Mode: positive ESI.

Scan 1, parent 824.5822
184.073 32 C5H15NO4P+
185.075 1
704.306 1
806.569 100 C46H81NO8P+
824.579 80 precursor
What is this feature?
Tentatively the lipid PC O-38:6;O2 (C46H82NO9P, [M+H]+). Confidence 0.53. Elutes at 283 s.

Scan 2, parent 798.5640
184.073 34 C5H15NO4P+
391.284 2
739.487 1
780.557 100 C44H79NO8P+
798.568 100 precursor
Identity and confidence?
Tentatively the lipid PC 36:4;O (C44H80NO9P, [M+H]+). Confidence 0.53. Elutes at 301 s.

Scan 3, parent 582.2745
159.081 1
215.143 2
223.052 11 C11H12O3P+
241.061 1
271.206 5 C19H27O+
279.115 9
297.125 2
335.178 7
377.092 1
397.062 3
453.123 11 C21H27O7P2+
509.187 31 C25H35O7P2+
565.250 100 C29H43O7P2+
582.277 6 precursor
What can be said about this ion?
Ion formula probably C29H46NO7P2+. Confidence 0.59. Elutes at 286 s.

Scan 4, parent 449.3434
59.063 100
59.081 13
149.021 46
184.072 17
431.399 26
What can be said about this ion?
Ion formula probably C29H46NaO2+. This ion alone may not settle the call. Elutes at 302 s.

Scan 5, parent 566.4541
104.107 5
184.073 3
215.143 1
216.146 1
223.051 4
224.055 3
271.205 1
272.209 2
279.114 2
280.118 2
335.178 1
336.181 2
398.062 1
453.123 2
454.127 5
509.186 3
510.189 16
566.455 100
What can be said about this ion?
Ion formula probably C30H65NO6P+. Elutes at 291 s.

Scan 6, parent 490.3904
83.085 11 C6H11+
100.113 63 C6H14N+
149.022 2
391.280 18
473.279 4
490.388 100 precursor
What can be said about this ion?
Ion C30H52NO4+, likely [M+H]+ of C30H51NO4; structure open. Confidence 0.87. Elutes at 303 s.

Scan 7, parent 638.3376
223.052 2
271.205 2
279.114 2
335.177 3
453.123 4
509.187 16 C25H35O7P2+
535.238 1
565.249 18 C29H43O7P2+
591.302 1
621.312 100 C33H51O7P2+
638.339 13 precursor
Which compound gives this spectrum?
Ion formula probably C33H54NO7P2+. Confidence 0.59. Elutes at 298 s.
Ranked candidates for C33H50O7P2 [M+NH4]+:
CC(C)(C)c1ccc(OP2OCC3(CO2)COP(=O)(Oc2ccc(C(C)(C)C)cc2C(C)(C)C)OC3)c(C(C)(C)C)c1 (39%)
something else (61%)

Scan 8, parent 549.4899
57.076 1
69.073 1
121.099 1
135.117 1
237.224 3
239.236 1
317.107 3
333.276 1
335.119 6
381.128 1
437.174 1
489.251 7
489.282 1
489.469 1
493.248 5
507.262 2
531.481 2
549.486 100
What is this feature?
Ion formula probably C35H65O4+. Elutes at 305 s.

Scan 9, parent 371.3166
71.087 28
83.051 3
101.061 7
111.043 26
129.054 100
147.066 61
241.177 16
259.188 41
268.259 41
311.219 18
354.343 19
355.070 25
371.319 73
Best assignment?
Fragments with one fitting formula: 101.061 C5H9O2+, 71.087 C5H11+. No confident formula. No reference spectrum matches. Elutes at 307 s.

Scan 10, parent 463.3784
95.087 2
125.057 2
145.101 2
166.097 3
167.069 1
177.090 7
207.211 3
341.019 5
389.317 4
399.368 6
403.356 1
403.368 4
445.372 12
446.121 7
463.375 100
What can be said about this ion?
Ion formula probably C29H51O4+. Elutes at 305 s.

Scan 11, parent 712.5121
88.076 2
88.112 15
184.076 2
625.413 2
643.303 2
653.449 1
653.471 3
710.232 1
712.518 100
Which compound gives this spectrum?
Fragments with one fitting formula: 88.112 C5H14N+, 88.076 C4H10NO+. No confident formula. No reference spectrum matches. Elutes at 300 s.

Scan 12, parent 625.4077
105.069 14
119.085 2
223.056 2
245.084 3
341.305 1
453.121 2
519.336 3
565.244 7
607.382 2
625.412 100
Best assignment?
Fragments with one fitting formula: 119.085 C9H11+, 105.069 C8H9+. No confident formula. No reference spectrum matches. Elutes at 299 s.

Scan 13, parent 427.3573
129.064 3
137.096 3 C9H13O+
149.094 4
165.090 48 C10H13O2+
177.092 4 C11H13O2+
185.117 3
191.106 4 C12H15O2+
203.105 4 C13H15O2+
205.119 8
217.121 3 C14H17O2+
233.159 4
261.180 6
344.987 6
345.283 3
385.348 10 C27H45O+
399.363 6 C28H47O+
410.335 17
427.357 100 precursor
Annotation?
Ion formula probably C29H47O2+. This ion alone may not settle the call. Confidence 0.87. Elutes at 297 s.

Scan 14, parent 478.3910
88.077 12 C4H10NO+
88.113 100 C5H14N+
195.123 2
478.388 29 precursor
Annotation?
Ion formula probably C29H52NO4+. Class: Steroids and steroid derivatives. Confidence 0.69. Elutes at 302 s.

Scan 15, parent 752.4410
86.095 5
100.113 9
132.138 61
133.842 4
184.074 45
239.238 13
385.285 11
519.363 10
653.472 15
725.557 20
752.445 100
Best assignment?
Fragments with one fitting formula: 132.138 C7H18NO+, 100.113 C6H14N+, 86.095 C5H12N+. No confident formula. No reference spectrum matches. Elutes at 303 s.

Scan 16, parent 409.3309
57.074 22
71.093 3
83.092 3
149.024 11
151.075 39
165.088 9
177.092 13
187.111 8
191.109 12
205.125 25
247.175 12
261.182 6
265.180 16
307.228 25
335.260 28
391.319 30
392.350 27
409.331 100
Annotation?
Losses from the precursor: H2O to 391.319. Ranked ion formulas (unconfirmed): C25H45O4+, score 0.93. Assuming C25H45O4+: peaks explained: 391.319 C25H43O3+, 335.260 C21H35O3+, 307.228 C19H31O3+, 265.180 C16H25O3+, 187.111 C13H15O+, 177.092 C11H13O2+, 151.075 C9H11O2+. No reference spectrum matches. Elutes at 299 s.

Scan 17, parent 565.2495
159.078 2
175.015 1
205.041 2
213.164 1
215.144 5 C15H19O+
223.052 20 C11H12O3P+
241.063 3
243.173 2
271.205 9 C19H27O+
279.114 14
297.126 2
335.177 13
377.089 2
397.060 6 C17H19O7P2+
453.123 17 C21H27O7P2+
509.186 55 C25H35O7P2+
527.198 1
565.250 100 precursor
Annotation?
Ion formula probably C29H43O7P2+. Confidence 0.58. Elutes at 281 s.

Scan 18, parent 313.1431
65.041 2
91.055 56 C7H7+
121.028 2
149.023 100 C8H5O3+
205.084 20
210.920 3
239.077 3
253.023 2
313.143 15 precursor
Best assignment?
Tentatively Benzyl butyl phthalate, CCCCOC(=O)c1ccccc1C(=O)OCc1ccccc1 or a related isomer (C19H20O4, [M+H]+). Confidence 0.58. Elutes at 302 s.
Ranked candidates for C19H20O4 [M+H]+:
Benzyl butyl phthalate, CCCCOC(=O)c1ccccc1C(=O)OCc1ccccc1 (58%)
something else (42%)

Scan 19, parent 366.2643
83.087 1
88.076 28 C4H10NO+
88.112 100 C5H14N+
279.097 2
284.295 30
366.265 9 precursor
Which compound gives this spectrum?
Ion formula probably C21H36NO4+. A better scan would help confirm this. Confidence 0.82. Elutes at 306 s.

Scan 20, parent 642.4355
105.071 15
111.046 1
199.147 2
385.297 21
501.310 2
505.345 16
519.342 7
607.394 5
625.317 9
625.410 100 C38H57O7+
642.437 61 precursor
Identity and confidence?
Ion formula probably C38H60NO7+. Confidence 0.51. Elutes at 300 s.

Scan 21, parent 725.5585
88.112 1
124.998 1
184.073 54 C5H15NO4P+
184.094 3
413.262 1
413.271 3
542.421 2
643.292 20
666.404 1
666.425 10
684.235 4
707.543 1
725.561 100 precursor
Annotation?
Likely the lipid SM 36:4;O2 (C41H77N2O6P, [M+H]+). Confidence 0.89. Elutes at 303 s.

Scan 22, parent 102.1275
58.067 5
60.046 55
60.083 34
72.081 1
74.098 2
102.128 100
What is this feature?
Ion formula probably C6H16N+. Elutes at 301 s.

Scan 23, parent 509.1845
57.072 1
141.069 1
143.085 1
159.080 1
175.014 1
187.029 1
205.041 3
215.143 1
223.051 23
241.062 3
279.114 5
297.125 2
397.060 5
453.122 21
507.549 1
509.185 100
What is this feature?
Likely metal adduct ion. Confidence 0.66. Elutes at 285 s.

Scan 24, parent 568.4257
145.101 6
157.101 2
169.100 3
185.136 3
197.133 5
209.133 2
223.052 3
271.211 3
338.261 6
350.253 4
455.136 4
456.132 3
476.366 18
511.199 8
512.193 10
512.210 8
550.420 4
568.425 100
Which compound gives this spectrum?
Fragments with one fitting formula: 157.101 C12H13+, 145.101 C11H13+. No confident formula. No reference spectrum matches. Elutes at 281 s.

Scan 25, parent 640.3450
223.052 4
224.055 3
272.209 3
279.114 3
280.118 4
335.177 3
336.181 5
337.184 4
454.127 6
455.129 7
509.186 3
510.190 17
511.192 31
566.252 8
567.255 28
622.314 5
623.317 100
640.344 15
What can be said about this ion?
Losses from the precursor: NH3 to 623.317. No confident formula. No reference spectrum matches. Elutes at 286 s.

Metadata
Preparation in this study: Serum lipid extraction.
Method: LC-QTOF positive mode
Run type: pooled QC
Project: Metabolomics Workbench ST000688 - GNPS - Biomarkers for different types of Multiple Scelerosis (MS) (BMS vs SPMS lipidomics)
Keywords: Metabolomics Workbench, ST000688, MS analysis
